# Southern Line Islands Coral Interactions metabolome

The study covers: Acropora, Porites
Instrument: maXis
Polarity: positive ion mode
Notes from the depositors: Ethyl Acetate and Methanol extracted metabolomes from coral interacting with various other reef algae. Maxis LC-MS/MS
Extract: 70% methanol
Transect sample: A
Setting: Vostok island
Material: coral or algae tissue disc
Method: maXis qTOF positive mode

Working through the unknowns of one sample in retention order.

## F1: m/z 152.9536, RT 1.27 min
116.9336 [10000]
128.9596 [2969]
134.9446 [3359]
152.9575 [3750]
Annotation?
Tentative composition C3H6BrO2+.
Candidates for C3H5BrO2 [M+H]+, with the chance of each: 2-bromo-3-methyloxiran-2-ol, CC1OC1(O)Br: 26%; none of these: 74%
Peak formulas, by exact mass: 134.9446 C3H4BrO+ (H2O lost); 116.9336 C3H2Br+ (2 H2O lost)

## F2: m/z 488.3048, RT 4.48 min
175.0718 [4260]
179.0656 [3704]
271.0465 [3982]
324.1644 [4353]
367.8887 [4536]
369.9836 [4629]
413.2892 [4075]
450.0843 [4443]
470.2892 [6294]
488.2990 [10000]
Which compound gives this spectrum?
Tentative composition C26H43NNaO6+. Another ion of the same compound would help confirm this. Much of the strong signal is not assigned to this ion.

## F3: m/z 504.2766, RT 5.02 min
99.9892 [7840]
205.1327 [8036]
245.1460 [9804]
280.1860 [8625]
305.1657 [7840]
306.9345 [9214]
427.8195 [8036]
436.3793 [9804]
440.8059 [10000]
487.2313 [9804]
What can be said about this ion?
Tentative composition C26H43KNO6+. Another ion of the same compound would help confirm this. Much of the strong signal is not assigned to this ion.

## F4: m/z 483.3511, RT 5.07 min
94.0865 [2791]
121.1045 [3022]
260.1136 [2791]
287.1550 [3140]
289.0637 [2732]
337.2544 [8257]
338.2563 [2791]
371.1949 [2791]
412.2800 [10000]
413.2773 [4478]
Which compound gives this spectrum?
[M+NH4]+ of C26H43NO6; a weak lead is glycocholic acid, CC(CCC(=O)NCC(=O)O)C1CCC2C3C(O)CC4CC(O)CCC4(C)C3CC(O)C12C or something close to it. A better scan would help confirm this.
Candidates for C26H43NO6 [M+NH4]+, with the chance of each: glycocholic acid, CC(CCC(=O)NCC(=O)O)C1CCC2C3C(O)CC4CC(O)CCC4(C)C3CC(O)C12C: 30%; CC(CCC(=O)NCC(=O)O)C1CCC2C3(O)CCC4CC(O)CCC4(C)C3CC(O)C12C: 6%; CC(CCC(=O)NCC(=O)O)C1CCC2C3CC(O)C4CC(O)CCC4(C)C3CC(O)C12C: 4%; glycohyocholic acid, CC(CCC(=O)NCC(=O)O)C1CCC2C3C(O)C(O)C4CC(O)CCC4(C)C3CCC12C: 3%; none of these: 57%
Peak formulas, by exact mass: 413.2773 C25H37N2O3+ (CH10O3 lost); 337.2544 C24H33O+; 260.1136 C11H18NO6+

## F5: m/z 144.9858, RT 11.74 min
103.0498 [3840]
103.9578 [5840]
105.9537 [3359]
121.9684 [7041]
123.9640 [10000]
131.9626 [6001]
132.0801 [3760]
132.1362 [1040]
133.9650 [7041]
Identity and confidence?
Likely inorganic or metal-containing ion.

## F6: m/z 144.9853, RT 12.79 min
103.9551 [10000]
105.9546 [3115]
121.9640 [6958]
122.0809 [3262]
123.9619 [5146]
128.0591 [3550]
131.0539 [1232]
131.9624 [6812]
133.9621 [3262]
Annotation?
Likely inorganic or metal-containing ion.
